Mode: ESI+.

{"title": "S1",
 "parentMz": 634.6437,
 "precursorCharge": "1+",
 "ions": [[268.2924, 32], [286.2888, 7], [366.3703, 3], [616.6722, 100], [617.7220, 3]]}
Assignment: Best ion formula, uncertain: C42H84NO2+. Much of the strong signal is not assigned to this ion. RT = 3595 s

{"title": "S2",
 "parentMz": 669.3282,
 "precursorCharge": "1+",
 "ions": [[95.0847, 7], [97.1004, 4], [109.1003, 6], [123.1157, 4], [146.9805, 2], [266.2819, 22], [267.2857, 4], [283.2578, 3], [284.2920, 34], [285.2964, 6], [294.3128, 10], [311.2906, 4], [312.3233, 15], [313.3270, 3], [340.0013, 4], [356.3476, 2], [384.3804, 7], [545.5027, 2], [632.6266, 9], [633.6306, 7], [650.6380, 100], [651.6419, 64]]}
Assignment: Small ions: 109.1003 C8H13+, 95.0847 C7H11+. No confident formula. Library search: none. RT = 3661 s

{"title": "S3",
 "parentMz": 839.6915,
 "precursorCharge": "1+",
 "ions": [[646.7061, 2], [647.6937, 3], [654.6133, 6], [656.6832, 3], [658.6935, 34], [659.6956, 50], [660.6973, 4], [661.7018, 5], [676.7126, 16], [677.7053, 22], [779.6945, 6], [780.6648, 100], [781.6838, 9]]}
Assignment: Best ion formula, uncertain: C47H97N2NaO6P+. A better scan would help confirm this. RT = 3587 s.
Peak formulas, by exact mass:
781.6838: C45H95N2NaO4P+

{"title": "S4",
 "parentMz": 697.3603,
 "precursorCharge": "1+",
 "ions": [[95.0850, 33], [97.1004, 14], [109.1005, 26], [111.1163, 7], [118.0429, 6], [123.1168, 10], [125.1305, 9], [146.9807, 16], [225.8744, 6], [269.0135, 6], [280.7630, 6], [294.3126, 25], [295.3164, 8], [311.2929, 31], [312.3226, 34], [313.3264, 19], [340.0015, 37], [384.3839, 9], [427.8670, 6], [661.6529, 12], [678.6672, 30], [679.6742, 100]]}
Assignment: Small ions: 111.1163 C8H15+, 109.1005 C8H13+, 97.1004 C7H13+, 95.0850 C7H11+. No confident formula. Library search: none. RT = 3588 s

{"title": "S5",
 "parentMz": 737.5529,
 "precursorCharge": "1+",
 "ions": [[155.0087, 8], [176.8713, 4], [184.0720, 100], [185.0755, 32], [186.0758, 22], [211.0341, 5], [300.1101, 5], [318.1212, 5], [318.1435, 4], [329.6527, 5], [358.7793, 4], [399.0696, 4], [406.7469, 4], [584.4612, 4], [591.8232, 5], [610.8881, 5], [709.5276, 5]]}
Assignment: Probably SM 37:5;O2, C42H77N2O6P, as [M+H]+. RT = 3641 s.
Peak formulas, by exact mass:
155.0087: C3H8O5P+
184.0720: C5H15NO4P+

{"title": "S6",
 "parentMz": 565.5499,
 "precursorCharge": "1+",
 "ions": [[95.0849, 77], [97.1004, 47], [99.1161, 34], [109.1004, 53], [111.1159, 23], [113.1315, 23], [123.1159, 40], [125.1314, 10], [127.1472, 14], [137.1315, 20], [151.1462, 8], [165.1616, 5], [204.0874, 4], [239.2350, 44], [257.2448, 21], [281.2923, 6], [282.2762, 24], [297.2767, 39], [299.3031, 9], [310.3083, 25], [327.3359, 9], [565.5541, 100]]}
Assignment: Best ion formula, uncertain: C37H73O3+. This ion alone may not settle the call. RT = 3612 s.
Peak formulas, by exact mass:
95.0849: C7H11+
97.1004: C7H13+
99.1161: C7H15+
109.1004: C8H13+
111.1159: C8H15+
113.1315: C8H17+
123.1159: C9H15+
125.1314: C9H17+
127.1472: C9H19+
137.1315: C10H17+
151.1462: C11H19+
165.1616: C12H21+
239.2350: C16H31O+
257.2448: C16H33O2+
297.2767: C19H37O2+
565.5541: C37H73O3+ (precursor)

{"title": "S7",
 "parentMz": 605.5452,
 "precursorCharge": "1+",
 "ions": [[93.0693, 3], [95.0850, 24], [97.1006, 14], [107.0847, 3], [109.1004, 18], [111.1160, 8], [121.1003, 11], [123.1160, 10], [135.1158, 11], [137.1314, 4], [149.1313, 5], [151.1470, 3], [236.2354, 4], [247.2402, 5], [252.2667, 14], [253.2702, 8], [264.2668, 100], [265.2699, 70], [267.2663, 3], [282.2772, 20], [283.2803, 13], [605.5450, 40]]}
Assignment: Small ions: 149.1313 C11H17+, 135.1158 C10H15+, 123.1160 C9H15+, 121.1003 C9H13+, 111.1160 C8H15+, 109.1004 C8H13+, 97.1006 C7H13+, 95.0850 C7H11+. No confident formula. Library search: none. RT = 3487 s

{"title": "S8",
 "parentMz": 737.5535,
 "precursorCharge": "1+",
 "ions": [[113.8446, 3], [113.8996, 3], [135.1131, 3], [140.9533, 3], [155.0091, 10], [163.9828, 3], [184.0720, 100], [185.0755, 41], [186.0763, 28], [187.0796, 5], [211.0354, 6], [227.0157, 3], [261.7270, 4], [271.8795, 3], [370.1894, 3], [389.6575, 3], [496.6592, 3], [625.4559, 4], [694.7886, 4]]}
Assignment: Probably SM 37:5;O2, C42H77N2O6P, as [M+H]+. A better scan would help confirm this. RT = 3580 s.
Peak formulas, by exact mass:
155.0091: C3H8O5P+
184.0720: C5H15NO4P+
211.0354: C6H12O6P+

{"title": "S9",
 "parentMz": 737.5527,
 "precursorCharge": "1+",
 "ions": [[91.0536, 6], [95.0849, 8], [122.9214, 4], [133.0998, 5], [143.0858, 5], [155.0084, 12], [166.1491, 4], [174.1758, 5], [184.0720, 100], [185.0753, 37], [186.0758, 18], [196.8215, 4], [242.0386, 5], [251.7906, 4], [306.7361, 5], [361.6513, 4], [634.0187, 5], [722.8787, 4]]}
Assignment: Probably SM 37:5;O2, C42H77N2O6P, as [M+H]+. RT = 3514 s.
Peak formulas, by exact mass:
91.0536: C7H7+
95.0849: C7H11+
133.0998: C10H13+
184.0720: C5H15NO4P+

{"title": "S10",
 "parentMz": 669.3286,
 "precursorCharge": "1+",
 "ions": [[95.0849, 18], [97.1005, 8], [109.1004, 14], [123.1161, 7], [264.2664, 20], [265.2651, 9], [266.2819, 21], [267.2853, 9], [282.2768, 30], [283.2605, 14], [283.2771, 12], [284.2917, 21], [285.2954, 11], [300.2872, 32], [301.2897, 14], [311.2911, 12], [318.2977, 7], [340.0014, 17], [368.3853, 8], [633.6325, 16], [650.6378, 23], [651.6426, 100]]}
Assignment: Small ions: 123.1161 C9H15+, 109.1004 C8H13+, 97.1005 C7H13+, 95.0849 C7H11+. No confident formula. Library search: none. RT = 3558 s

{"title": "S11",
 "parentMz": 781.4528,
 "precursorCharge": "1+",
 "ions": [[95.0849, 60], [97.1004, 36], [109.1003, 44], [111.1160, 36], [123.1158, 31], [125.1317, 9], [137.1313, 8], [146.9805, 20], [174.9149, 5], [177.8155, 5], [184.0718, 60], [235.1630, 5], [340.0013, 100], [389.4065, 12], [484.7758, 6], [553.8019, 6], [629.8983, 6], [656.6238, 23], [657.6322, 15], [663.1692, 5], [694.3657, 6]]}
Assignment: Small ions: 137.1313 C10H17+, 125.1317 C9H17+, 123.1158 C9H15+, 111.1160 C8H15+, 109.1003 C8H13+, 97.1004 C7H13+, 95.0849 C7H11+. No confident formula. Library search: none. RT = 3609 s

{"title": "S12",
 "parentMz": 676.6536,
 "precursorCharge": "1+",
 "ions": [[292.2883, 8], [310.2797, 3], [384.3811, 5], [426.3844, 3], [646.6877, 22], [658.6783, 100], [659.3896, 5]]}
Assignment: Reads as inorganic or metal-containing ion. RT = 3607 s

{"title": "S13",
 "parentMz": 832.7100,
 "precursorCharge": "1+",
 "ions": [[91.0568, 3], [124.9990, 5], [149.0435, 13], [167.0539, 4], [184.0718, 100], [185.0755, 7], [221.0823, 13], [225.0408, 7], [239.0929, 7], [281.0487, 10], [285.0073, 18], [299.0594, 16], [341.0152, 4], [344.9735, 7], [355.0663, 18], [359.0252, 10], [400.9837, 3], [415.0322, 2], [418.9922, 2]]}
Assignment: Reads as siloxane background ion. RT = 3498 s

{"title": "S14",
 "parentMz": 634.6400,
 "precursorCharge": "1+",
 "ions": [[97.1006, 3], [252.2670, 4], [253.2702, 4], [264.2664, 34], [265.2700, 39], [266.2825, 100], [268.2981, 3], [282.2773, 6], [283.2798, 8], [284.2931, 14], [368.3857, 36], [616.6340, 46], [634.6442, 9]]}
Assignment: Reads as inorganic or metal-containing ion. A better scan would help confirm this. RT = 3654 s

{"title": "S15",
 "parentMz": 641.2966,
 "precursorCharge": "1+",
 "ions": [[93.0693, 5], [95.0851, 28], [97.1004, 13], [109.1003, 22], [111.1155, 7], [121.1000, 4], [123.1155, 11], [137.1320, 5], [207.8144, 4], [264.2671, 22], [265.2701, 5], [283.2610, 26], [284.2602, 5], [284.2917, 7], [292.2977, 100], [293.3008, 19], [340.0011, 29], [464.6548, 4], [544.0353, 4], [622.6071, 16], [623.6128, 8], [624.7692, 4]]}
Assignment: Small ions: 137.1320 C10H17+, 123.1155 C9H15+, 111.1155 C8H15+, 109.1003 C8H13+, 97.1004 C7H13+, 95.0851 C7H11+. No confident formula. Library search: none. RT = 3600 s

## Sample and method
Species: Homo sapiens
Acquired on: LTQ Orbitrap Velos
Preparation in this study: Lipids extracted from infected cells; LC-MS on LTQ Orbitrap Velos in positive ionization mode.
Sample: dose: MOI 5; treatment: mock infection; time: 24 h post-infection; material: cells; strain: 2B4; method: lipidomics, positive ionization, LTQ Orbitrap Velos
Project: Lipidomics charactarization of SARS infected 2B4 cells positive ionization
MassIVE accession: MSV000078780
